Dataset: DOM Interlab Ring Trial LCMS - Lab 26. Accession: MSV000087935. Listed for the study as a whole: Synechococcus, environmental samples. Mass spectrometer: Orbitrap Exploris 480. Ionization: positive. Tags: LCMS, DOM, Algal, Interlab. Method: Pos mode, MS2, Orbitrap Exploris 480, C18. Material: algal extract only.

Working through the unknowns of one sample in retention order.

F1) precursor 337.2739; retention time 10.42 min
69.070 167 C5H9+
81.070 121 C6H9+
83.086 100 C6H11+
95.086 176 C7H11+
97.065 61 C6H9O+
97.101 59 C7H13+
107.086 108 C8H11+
109.065 80 C7H9O+
109.101 329 C8H13+
111.117 66 C8H15+
119.086 69 C9H11+
121.101 157 C9H13+
123.042 62
123.081 74 C8H11O+
123.117 126 C9H15+
125.096 63 C8H13O+
135.117 95 C10H15+
137.096 93 C9H13O+
149.133 129 C11H17+ loss of C10H20O3
151.148 108 C11H19+ loss of C10H18O3
191.180 137 C14H23+ loss of C7H14O3
202.078 999
203.081 153
249.147 87
279.120 71
301.253 72 C21H33O+ loss of 2 H2O
319.263 177 C21H35O2+ loss of H2O
337.274 893 C21H37O3+ precursor
Identity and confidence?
C21H37O3+; most likely C21H36O3 as [M+H]+. No structure assigned. (p = 0.71)

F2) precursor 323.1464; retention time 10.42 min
69.070 57 C5H9+
81.070 48 C6H9+
83.086 42 C6H11+
95.085 89 C7H11+
107.085 36 C8H11+
109.101 78 C8H13+
119.086 28 C9H11+
121.101 75 C9H13+
123.041 38 C5H8NaO2+
123.080 60 C8H11O+
123.117 92 C9H15+
125.096 30 C8H13O+ loss of C7H11NaO5
135.117 50 C10H15+ loss of C5H9NaO6
137.096 62 C9H13O+ loss of C6H11NaO5
137.132 38 C10H17+ loss of C5H7NaO6
151.148 42 C11H19+ loss of C4H5NaO6
177.089 29 C9H14NaO2+ loss of C6H10O4
179.106 47 C11H15O2+ loss of C4H9NaO4
193.084 28 C9H14NaO3+ loss of C6H10O3
202.078 584
203.082 86
209.079 43 C9H14NaO4+ loss of C6H10O2
221.094 46
235.131 84 C12H20NaO3+ loss of C3H4O3
263.126 45 C13H20NaO4+ loss of C2H4O2
265.104 154 C12H18NaO5+ loss of C3H6O
305.138 33
323.147 999 C15H24NaO6+ precursor
Which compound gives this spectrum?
Ion formula probably C15H24NaO6+. The call may need more than this one scan. (p = 0.75)

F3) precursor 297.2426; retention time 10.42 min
57.070 125 C4H9+
67.054 244 C5H7+
69.070 312 C5H9+
79.054 133 C6H7+
81.070 492 C6H9+
83.086 491 C6H11+
93.070 317 C7H9+
95.086 641 C7H11+
97.065 113 C6H9O+
97.101 188 C7H13+
107.086 434 C8H11+ loss of C10H22O3
109.101 428 C8H13+ loss of C10H20O3
121.101 760 C9H13+ loss of C9H20O3
123.117 195 C9H15+ loss of C9H18O3
135.117 609 C10H15+ loss of C8H18O3
137.133 260 C10H17+ loss of C8H16O3
149.096 99 C10H13O+ loss of C8H20O2
149.133 354 C11H17+ loss of C7H16O3
151.148 175 C11H19+ loss of C7H14O3
163.148 132 C12H19+ loss of C6H14O3
167.143 421 C11H19O+ loss of C7H14O2
202.078 999
203.083 125
233.226 959 C17H29+ loss of CH2O2 + H2O
243.211 311 C18H27+ loss of 3 H2O
261.221 430 C18H29O+ loss of 2 H2O
279.232 702 C18H31O2+ loss of H2O
297.241 197 C18H33O3+ precursor
Identity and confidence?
C18H33O3+; most likely C18H32O3 as [M+H]+. No structure assigned. (p = 0.79)

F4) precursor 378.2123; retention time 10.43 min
57.034 50 C3H5O+
59.049 50 C3H7O+
71.049 52 C4H7O+
85.065 47 C5H9O+
93.070 32
97.065 120 C6H9O+
99.044 100 C5H7O2+
101.060 72 C5H9O2+
109.101 46 C8H13+
111.081 51 C7H11O+
113.060 54 C6H9O2+
115.075 55 C6H11O2+
123.080 70 C8H11O+
140.108 33
155.107 41 C9H15O2+
202.078 999
203.084 145
360.291 41
373.231 31
What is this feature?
Ion formula probably C17H32NO8+. (p = 0.59).
Candidates for C17H28O8 [M+NH4]+, with the chance of each: C(OCC(COCC1CO1)(COCC1CO1)COCC1CO1)C1CO1 0.19 | none of these 0.81

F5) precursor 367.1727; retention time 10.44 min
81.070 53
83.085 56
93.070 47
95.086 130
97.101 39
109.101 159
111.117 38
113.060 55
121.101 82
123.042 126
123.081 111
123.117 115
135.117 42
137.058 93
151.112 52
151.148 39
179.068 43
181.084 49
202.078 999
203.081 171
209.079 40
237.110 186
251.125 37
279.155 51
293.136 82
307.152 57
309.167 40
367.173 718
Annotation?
C17H28NaO7+; most likely C17H28O7 as [M+Na]+. No structure assigned.

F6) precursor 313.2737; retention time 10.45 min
55.054 72 C4H7+
57.033 337 C3H5O+
57.070 999 C4H9+
58.073 298
67.054 141 C5H7+
69.070 206 C5H9+
70.073 77
71.085 944 C5H11+
72.089 326
81.070 257 C6H9+
82.073 110
83.085 315 C6H11+
84.089 127
85.101 639 C6H13+
86.104 295
89.060 85
95.085 436 C7H11+
96.089 257
97.101 166 C7H13+
98.104 99
103.075 69 C5H11O2+
109.101 250 C8H13+
110.104 138
123.117 99 C9H15+ loss of C10H22O3
124.120 89
202.078 285
240.240 205
258.251 229
Best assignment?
Likely the lipid MG 16:0 (C19H38O4, [M+H-H2O]+). (p = 0.89)

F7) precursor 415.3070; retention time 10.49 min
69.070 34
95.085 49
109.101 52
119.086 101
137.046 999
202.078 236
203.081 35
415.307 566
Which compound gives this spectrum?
Candidate ion formulas, none certain: C24H39N4O2+, score 0.47. Fragments with one fitting formula: 137.046 C5H5N4O+, 119.086 C9H11+, 109.101 C8H13+.

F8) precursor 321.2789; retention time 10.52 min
69.070 104 C5H9+
81.070 43 C6H9+
83.086 64 C6H11+
95.085 96 C7H11+
107.085 70 C8H11+
109.101 167 C8H13+
111.080 43 C7H11O+
111.117 44 C8H15+
121.101 120 C9H13+
123.117 134 C9H15+ loss of C12H22O2
135.117 62 C10H15+ loss of C11H22O2
137.096 313 C9H13O+ loss of C12H24O
137.133 53 C10H17+ loss of C11H20O2
139.112 109 C9H15O+ loss of C12H22O
149.133 97 C11H17+ loss of C10H20O2
151.112 88 C10H15O+ loss of C11H22O
151.148 56 C11H19+ loss of C10H18O2
163.148 66 C12H19+ loss of C9H18O2
177.127 38 C12H17O+ loss of C9H20O
179.143 85 C12H19O+ loss of C9H18O
193.159 65 C13H21O+ loss of C8H16O
202.078 338
203.083 51
235.206 71 C16H27O+ loss of C5H10O
261.221 40 C18H29O+ loss of C3H8O
285.258 44 C21H33+ loss of 2 H2O
303.267 69 C21H35O+ loss of H2O
321.279 999 C21H37O2+ precursor
Annotation?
Composition C21H37O2+; not identified further. (p = 0.98)

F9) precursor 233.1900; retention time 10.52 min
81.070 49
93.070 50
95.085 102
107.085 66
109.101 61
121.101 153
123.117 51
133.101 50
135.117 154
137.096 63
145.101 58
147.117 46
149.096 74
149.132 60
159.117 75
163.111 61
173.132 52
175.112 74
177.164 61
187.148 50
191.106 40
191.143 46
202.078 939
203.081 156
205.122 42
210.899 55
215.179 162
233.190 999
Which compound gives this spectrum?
Composition C16H25O+; not identified further.

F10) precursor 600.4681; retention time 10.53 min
69.070 31
76.018 32
79.073 30
79.889 37
89.060 853 C4H9O2+
95.086 42 C7H11+
106.930 33
133.086 611 C6H13O3+
177.112 215 C8H17O4+
202.078 999
203.083 119
221.139 46 C10H21O5+
239.149 46 C10H23O6+
265.165 36
327.202 56 C14H31O8+
382.212 34
415.254 503 C18H39O10+ loss of C12H27N
547.286 35
600.470 128 C30H66NO10+ precursor
Identity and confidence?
Tentatively Polidocanol, CCCCCCCCCCCCOCCOCCOCCOCCOCCOCCOCCOCCOCCO or a related isomer (C30H62O10, [M+NH4]+). Likely class: Organooxygen compounds. (p = 0.55).
Candidates for C30H62O10 [M+NH4]+, with the chance of each: Polidocanol, CCCCCCCCCCCCOCCOCCOCCOCCOCCOCCOCCOCCOCCO 0.55 | none of these 0.45

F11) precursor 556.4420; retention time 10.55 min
87.044 53 C4H7O2+
89.060 999 C4H9O2+
130.087 35
133.086 824 C6H13O3+
177.112 305 C8H17O4+
202.078 572
203.083 82
221.138 49 C10H21O5+
283.175 54 C12H27O7+
327.201 72 C14H31O8+
371.228 801 C16H35O9+ loss of C12H27N
556.445 128 C28H62NO9+ precursor
Annotation?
Likely Octaethylene glycol monododecyl ether, CCCCCCCCCCCCOCCOCCOCCOCCOCCOCCOCCOCCO or a close isomer (C28H58O9, [M+NH4]+). (p = 0.73).
Candidates for C28H58O9 [M+NH4]+, with the chance of each: Octaethylene glycol monododecyl ether, CCCCCCCCCCCCOCCOCCOCCOCCOCCOCCOCCOCCO 0.73 | none of these 0.27

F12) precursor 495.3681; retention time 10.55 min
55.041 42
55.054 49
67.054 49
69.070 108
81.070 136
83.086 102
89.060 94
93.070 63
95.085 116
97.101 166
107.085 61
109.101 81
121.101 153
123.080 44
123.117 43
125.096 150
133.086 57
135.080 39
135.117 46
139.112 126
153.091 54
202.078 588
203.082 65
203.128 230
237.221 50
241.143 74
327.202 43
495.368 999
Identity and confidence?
Fragments with one fitting formula: 153.091 C9H13O2+, 139.112 C9H15O+, 135.117 C10H15+, 135.080 C9H11O+, 133.086 C6H13O3+, 125.096 C8H13O+, 123.117 C9H15+, 123.080 C8H11O+, 121.101 C9H13+, 109.101 C8H13+, 107.085 C8H11+, 97.101 C7H13+, 95.085 C7H11+, 93.070 C7H9+, 89.060 C4H9O2+, 83.086 C6H11+, 81.070 C6H9+, 69.070 C5H9+, 67.054 C5H7+, 55.054 C4H7+. Often a marker: 89.060 (polyethylene glycol unit); isomers are possible.

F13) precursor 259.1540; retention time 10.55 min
54.046 34
55.054 53 C4H7+
57.033 38
67.054 42 C5H7+ loss of C8H16O5
69.070 50 C5H9+ loss of C8H14O5
81.070 46 C6H9+ loss of C7H14O5
83.086 43 C6H11+ loss of C7H12O5
93.070 42 C7H9+ loss of C6H14O5
95.086 41 C7H11+ loss of C6H12O5
97.101 182 C7H13+ loss of C6H10O5
107.086 87 C8H11+ loss of C5H12O5
109.102 59 C8H13+ loss of C5H10O5
121.101 91 C9H13+ loss of C4H10O5
125.096 314 C8H13O+ loss of C5H10O4
129.019 52 C5H5O4+ loss of C8H18O
135.081 46 C9H11O+ loss of C4H12O4
139.112 186 C9H15O+ loss of C4H8O4
153.091 89 C9H13O2+ loss of C4H10O3
161.133 44 C12H17+ loss of CH6O5
188.984 34
189.112 157 C9H17O4+ loss of C4H6O
199.149 69
202.078 999
203.082 169
203.128 351 C10H19O4+ loss of C3H4O
259.154 665 C13H23O5+ precursor
Identity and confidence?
C13H23O5+; most likely C13H22O5 as [M+H]+. No structure assigned. A better scan would help confirm this. (p = 0.86)

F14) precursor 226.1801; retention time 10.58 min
55.054 48 C4H7+ loss of C9H17NO2
67.054 45 C5H7+ loss of C8H17NO2
69.070 76 C5H9+ loss of C8H15NO2
81.070 84 C6H9+ loss of C7H15NO2
83.085 143 C6H11+ loss of C7H13NO2
86.060 36 C4H8NO+ loss of C9H16O
93.070 40 C7H9+ loss of C6H15NO2
95.085 103 C7H11+ loss of C6H13NO2
97.065 37 C6H9O+ loss of C7H15NO
97.101 137 C7H13+ loss of C6H11NO2
100.076 34 C5H10NO+ loss of C8H14O
107.085 101 C8H11+ loss of C5H13NO2
109.101 32 C8H13+ loss of C5H11NO2
111.080 38 C7H11O+ loss of C6H13NO
114.091 34 C6H12NO+ loss of C7H12O
117.980 61
121.101 82 C9H13+ loss of C4H11NO2
125.096 41 C8H13O+ loss of C5H11NO
161.969 40
163.148 197 C12H19+ loss of CH5NO2
173.132 59 C13H17+ loss of 2 H2O + NH3
180.175 275 C12H22N+ loss of CH2O2
181.158 74 C12H21O+ loss of CH3NO
184.205 35
198.185 89 C12H24NO+ loss of CO
202.078 696
203.083 98
226.180 999 C13H24NO2+ precursor
Which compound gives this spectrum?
Composition C13H24NO2+; not identified further. (p = 0.99)

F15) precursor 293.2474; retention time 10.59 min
67.054 239 C5H7+
69.070 86 C5H9+
81.070 464 C6H9+
83.086 107 C6H11+
93.070 83 C7H9+
95.085 596 C7H11+ loss of C12H22O2
97.065 65 C6H9O+ loss of C13H24O
107.085 99 C8H11+ loss of C11H22O2
109.101 376 C8H13+ loss of C11H20O2
111.081 56 C7H11O+ loss of C12H22O
121.101 136 C9H13+ loss of C10H20O2
123.080 151 C8H11O+ loss of C11H22O
123.117 187 C9H15+ loss of C10H18O2
135.117 60 C10H15+ loss of C9H18O2
137.096 71 C9H13O+ loss of C10H20O
137.133 148 C10H17+ loss of C9H16O2
149.133 75 C11H17+ loss of C8H16O2
151.112 67 C10H15O+ loss of C9H18O
151.148 92 C11H19+ loss of C8H14O2
163.112 57 C11H15O+ loss of C8H18O
173.133 98
202.078 999
203.081 153
235.094 110
235.131 57
243.211 66 C18H27+ loss of CH6O2
261.221 115 C18H29O+ loss of CH4O
293.246 594 C19H33O2+ precursor
Which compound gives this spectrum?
C19H33O2+; most likely C19H32O2 as [M+H]+. No structure assigned. Likely class: Fatty Acyls. (p = 0.84)
